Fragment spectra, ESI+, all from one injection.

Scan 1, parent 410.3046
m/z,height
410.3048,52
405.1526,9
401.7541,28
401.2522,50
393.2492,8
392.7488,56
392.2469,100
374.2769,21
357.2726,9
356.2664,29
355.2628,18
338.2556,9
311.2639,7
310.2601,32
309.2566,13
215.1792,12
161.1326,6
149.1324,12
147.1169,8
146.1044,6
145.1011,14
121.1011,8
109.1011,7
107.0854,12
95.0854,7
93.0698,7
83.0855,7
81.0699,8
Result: Best ion formula, uncertain: C27H40NO2+. Much of the strong signal is not assigned to this ion. RT 5.4 min.

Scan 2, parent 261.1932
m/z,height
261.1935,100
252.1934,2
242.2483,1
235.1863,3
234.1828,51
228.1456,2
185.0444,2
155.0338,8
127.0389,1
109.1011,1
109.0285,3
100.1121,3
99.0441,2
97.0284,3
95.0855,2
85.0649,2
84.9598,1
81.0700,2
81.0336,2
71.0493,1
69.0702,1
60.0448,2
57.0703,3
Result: Mass differences fit HCN to 234.1828. Low-mass fragments fit 100.1121 C6H14N+, 57.0703 C4H9+. RT 5.4 min.

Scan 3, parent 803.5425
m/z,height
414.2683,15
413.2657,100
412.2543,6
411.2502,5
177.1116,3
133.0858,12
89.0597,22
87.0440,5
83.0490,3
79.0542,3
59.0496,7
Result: Best ion formula, uncertain: C48H76NaO8+. RT 5.4 min.

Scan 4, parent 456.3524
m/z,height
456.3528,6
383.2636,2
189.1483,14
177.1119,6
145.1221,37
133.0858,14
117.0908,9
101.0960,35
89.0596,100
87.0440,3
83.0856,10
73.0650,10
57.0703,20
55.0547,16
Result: Tentatively CCCCOCCOCCOCCOCCOCCOCCOCCOCCCC (C22H46O8, [M+NH4]+). Class: Organooxygen compounds. RT 5.4 min.
Candidates for C22H46O8 [M+NH4]+, with the chance of each: CCCCOCCOCCOCCOCCOCCOCCOCCOCCCC: 0.64; not listed: 0.36

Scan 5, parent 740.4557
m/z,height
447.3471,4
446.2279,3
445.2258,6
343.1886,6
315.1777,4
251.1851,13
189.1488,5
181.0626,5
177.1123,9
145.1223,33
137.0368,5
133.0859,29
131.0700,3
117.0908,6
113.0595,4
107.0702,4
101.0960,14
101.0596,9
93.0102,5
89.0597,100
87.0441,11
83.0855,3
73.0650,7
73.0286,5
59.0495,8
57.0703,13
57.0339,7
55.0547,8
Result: Tentative formulas, best first: C39H66NO12+ 0.53. Low-mass fragments fit 145.1223 C8H17O2+, 89.0597 C4H9O2+, 57.0703 C4H9+. Commonly read as 89.0597 (polyethylene glycol unit), though other structures fit. RT 5.4 min.

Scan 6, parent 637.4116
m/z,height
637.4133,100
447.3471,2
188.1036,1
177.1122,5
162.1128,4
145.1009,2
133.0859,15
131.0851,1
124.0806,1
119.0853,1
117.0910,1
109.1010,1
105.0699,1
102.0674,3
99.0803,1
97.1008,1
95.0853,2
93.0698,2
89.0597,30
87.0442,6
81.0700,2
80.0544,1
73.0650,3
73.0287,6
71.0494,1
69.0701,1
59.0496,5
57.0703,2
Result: Low-mass fragments fit 89.0597 C4H9O2+, 87.0442 C4H7O2+, 73.0287 C3H5O2+. Commonly read as 89.0597 (polyethylene glycol unit), though other structures fit. RT 5.5 min.

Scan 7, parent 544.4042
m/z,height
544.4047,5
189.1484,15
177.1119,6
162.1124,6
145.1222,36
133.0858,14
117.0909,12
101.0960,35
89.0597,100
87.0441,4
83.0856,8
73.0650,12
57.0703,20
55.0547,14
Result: Ion C26H58NO10+, likely [M+NH4]+ of C26H54O10; structure open. Class: Organooxygen compounds. A better scan would help confirm this. RT 5.5 min.
Candidates for C26H54O10 [M+NH4]+, with the chance of each: CCCCCCCCOCCOCCOCCOCCOCCOCCOCCOCCOCCO: 0.46; CCCCC(CC)COCCOCCOCCOCCOCCOCCOCCOCCOCCO: 0.06; not listed: 0.48

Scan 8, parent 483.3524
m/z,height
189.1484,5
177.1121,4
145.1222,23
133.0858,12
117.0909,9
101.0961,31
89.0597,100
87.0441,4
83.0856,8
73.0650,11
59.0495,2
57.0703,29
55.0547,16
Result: Best ion formula, uncertain: C24H51O9+. Class: Organooxygen compounds. RT 5.5 min.
Candidates for C24H50O9 [M+H]+, with the chance of each: CCCCOCCOCCOCCOCCOCCOCCOCCOCCOCCCC: 0.23; CCCCCCCCOCCOCCOCCOCCOCCOCCOCCOCCO: 0.18; CCCCC(COCCOCCO)OCCOCCOC(CCCC)COCCOCCO: 0.05; not listed: 0.54

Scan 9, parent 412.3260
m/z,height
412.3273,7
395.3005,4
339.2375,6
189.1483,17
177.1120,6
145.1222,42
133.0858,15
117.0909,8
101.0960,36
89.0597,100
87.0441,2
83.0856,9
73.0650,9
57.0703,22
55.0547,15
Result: Tentatively CCCCOCCOCCOCCOCCOCCOCCOCCCC (C20H42O7, [M+NH4]+). Class: Organooxygen compounds. RT 5.5 min.
Candidates for C20H42O7 [M+NH4]+, with the chance of each: CCCCOCCOCCOCCOCCOCCOCCOCCCC: 0.70; not listed: 0.30

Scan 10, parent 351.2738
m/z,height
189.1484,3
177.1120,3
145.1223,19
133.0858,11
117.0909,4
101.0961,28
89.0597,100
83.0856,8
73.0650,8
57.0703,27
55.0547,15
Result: Tentatively CCCCOCCOCCOCCOCCOCCOCCCC or a related isomer (C18H38O6, [M+H]+). Class: Organooxygen compounds. RT 5.5 min.
Candidates for C18H38O6 [M+H]+, with the chance of each: CCCCOCCOCCOCCOCCOCCOCCCC: 0.42; not listed: 0.58

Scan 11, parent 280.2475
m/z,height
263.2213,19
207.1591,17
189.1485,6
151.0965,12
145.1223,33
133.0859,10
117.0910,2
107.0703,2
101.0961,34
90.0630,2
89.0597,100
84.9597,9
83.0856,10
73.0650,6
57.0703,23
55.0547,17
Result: Tentatively 1-[2-[2-(2-butoxyethoxy)ethoxy]ethoxy]butane, CCCCOCCOCCOCCOCCCC (C14H30O4, [M+NH4]+). Class: Organooxygen compounds. RT 5.6 min.
Candidates for C14H30O4 [M+NH4]+, with the chance of each: 1-[2-[2-(2-butoxyethoxy)ethoxy]ethoxy]butane, CCCCOCCOCCOCCOCCCC: 0.60; not listed: 0.40

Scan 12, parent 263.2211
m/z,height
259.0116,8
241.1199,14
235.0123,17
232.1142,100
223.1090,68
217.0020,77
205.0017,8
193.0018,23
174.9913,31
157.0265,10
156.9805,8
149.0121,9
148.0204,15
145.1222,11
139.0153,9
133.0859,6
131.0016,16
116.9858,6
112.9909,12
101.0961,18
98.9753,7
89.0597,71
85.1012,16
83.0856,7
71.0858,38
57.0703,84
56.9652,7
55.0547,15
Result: Ion C14H31O4+, likely [M+H]+ of C14H30O4; structure open. Much of the strong signal is not assigned to this ion. RT 5.6 min.

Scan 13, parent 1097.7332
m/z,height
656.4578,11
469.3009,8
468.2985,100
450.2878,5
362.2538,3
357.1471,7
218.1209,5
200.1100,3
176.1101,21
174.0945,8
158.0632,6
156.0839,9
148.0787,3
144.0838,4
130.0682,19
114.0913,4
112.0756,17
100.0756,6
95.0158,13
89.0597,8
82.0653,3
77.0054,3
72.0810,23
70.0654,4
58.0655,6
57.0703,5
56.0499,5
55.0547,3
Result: Low-mass fragments fit 112.0756 C6H10NO+, 89.0597 C4H9O2+, 72.0810 C4H10N+. RT 5.6 min.

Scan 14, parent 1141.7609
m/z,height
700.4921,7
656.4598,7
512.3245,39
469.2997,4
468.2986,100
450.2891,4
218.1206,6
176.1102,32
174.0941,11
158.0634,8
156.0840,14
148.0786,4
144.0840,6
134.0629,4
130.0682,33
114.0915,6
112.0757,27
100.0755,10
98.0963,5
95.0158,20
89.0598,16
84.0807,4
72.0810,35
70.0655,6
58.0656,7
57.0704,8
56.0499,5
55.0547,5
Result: Low-mass fragments fit 112.0757 C6H10NO+, 89.0598 C4H9O2+, 72.0810 C4H10N+. Commonly read as 89.0598 (polyethylene glycol unit), though other structures fit. RT 5.7 min.

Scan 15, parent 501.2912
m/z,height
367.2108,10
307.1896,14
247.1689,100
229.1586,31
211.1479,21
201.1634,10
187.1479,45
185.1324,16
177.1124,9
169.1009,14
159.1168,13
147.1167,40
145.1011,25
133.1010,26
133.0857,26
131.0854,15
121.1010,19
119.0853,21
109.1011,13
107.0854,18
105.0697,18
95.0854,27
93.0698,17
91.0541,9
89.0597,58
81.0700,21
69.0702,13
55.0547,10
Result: Tentative formulas, best first: C22H45O12+ 0.24; C23H41N4O8+ 0.14. Low-mass fragments fit 147.1167 C11H15+, 95.0854 C7H11+, 89.0597 C4H9O2+. Commonly read as 89.0597 (polyethylene glycol unit), though other structures fit. RT 5.7 min.

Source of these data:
Organism: Homo sapiens
MS platform: Q Exactive
Study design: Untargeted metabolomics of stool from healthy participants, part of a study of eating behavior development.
Material: stool
Extract: ethanol-water (9:1)
Clinical group: healthy
Method: C18 RP-UHPLC, Q Exactive, positive mode
Title: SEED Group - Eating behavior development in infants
Tags: Metabolomics
Repository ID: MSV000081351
